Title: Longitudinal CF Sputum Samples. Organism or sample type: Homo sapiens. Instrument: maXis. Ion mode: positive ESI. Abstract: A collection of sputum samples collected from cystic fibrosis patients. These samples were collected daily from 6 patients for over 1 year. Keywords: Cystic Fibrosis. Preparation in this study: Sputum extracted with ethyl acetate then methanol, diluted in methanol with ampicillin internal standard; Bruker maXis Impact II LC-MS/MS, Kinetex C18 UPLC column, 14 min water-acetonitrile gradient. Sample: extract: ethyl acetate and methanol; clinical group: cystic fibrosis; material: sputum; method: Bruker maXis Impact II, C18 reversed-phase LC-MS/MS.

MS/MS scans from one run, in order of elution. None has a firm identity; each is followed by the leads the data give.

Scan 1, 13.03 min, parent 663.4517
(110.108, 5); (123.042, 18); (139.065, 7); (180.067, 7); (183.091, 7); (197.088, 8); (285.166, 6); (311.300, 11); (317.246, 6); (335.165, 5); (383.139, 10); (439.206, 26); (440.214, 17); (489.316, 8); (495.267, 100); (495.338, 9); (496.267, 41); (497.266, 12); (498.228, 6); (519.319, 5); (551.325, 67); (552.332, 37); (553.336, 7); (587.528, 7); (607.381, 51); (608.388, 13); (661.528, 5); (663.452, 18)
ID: [M+H]+ of C42H63O4P; best candidate, uncertain: Tris(2,4-di-tert-butylphenyl)phosphate, CC(C)(C)c1ccc(OP(=O)(Oc2ccc(C(C)(C)C)cc2C(C)(C)C)Oc2ccc(C(C)(C)C)cc2C(C)(C)C)c(C(C)(C)C)c1.

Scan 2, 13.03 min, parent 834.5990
(146.983, 6) <C4H4O4P+>; (164.006, 4); (184.073, 100); (185.077, 10); (186.082, 3); (361.272, 7) <C23H37O3+>; (626.532, 3); (629.556, 3); (630.557, 4); (648.510, 3); (649.514, 10) <C36H74O7P+>; (651.530, 9); (652.532, 3); (652.594, 6); (653.626, 4); (766.573, 7) <C44H81NO7P+>; (767.565, 3); (768.587, 3); (773.509, 8); (774.516, 7); (775.522, 6) <C45H76O8P+>; (776.531, 5); (776.601, 7); (777.587, 4); (778.602, 4); (831.717, 3); (832.590, 9); (834.607, 12) <C48H85NO8P+ precursor>
ID: C48H85NO8P+; most likely C48H84NO8P as [M+H]+. No structure assigned. Likely class: Glycerophospholipids.

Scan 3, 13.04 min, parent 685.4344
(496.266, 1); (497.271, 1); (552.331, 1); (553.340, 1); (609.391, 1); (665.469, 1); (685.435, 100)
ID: Composition C42H63NaO4P+; not identified further. This ion alone may not settle the call.

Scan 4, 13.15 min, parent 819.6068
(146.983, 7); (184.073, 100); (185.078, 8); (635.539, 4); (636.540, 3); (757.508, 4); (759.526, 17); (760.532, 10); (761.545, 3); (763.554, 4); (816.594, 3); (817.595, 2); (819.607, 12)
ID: A weak lead: PC O-40:7, C48H84NO7P, [M+H]+. What was isolated is the M+1 isotope of that ion.

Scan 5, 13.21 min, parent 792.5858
(86.098, 4); (146.982, 25); (184.073, 100); (185.076, 6); (186.080, 3); (587.539, 11) <C39H71O3+>; (588.543, 5); (589.550, 4); (605.546, 17); (606.550, 6); (607.555, 2); (609.522, 7); (610.528, 4); (611.535, 3); (731.500, 4); (733.513, 46) <C43H74O7P+>; (734.518, 20); (735.526, 19); (736.530, 5); (737.544, 8) <C43H78O7P+>; (782.571, 2); (788.608, 2); (790.574, 6); (792.584, 40) <C46H83NO7P+ precursor>
ID: Best ion formula, uncertain: C46H83NO7P+. This scan alone may not settle the call.

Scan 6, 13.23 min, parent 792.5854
(86.093, 3); (97.101, 2); (111.115, 3); (125.000, 3); (146.982, 22); (184.073, 100); (185.075, 6); (587.540, 11) <C39H71O3+>; (588.544, 3); (589.554, 5) <C39H73O3+>; (604.533, 2); (605.549, 20) <C39H73O4+>; (606.554, 9); (609.520, 9); (610.520, 4) <C40H68NO3+>; (611.533, 3); (731.495, 7); (732.504, 3); (733.514, 51) <C43H74O7P+>; (734.519, 23); (735.526, 20); (736.533, 6); (737.540, 9); (782.568, 3); (790.568, 5); (792.586, 51) <C46H83NO7P+ precursor>
ID: Best ion formula, uncertain: C46H83NO7P+. This scan alone may not settle the call.

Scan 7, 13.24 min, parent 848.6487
(146.982, 4); (184.073, 100); (185.077, 5); (599.495, 3); (646.622, 2); (661.588, 3); (665.578, 3); (723.492, 6); (724.500, 3); (782.566, 28); (783.568, 11); (784.576, 3); (785.551, 3); (786.548, 4); (787.560, 5); (788.554, 2); (789.568, 15); (790.575, 8); (791.585, 11); (792.582, 4) <C44H84NNaO7P+>; (793.573, 2); (844.617, 5); (845.611, 5); (846.632, 7); (848.649, 27) <C48H92NNaO7P+ precursor>
ID: Best ion formula, uncertain: C48H92NNaO7P+.
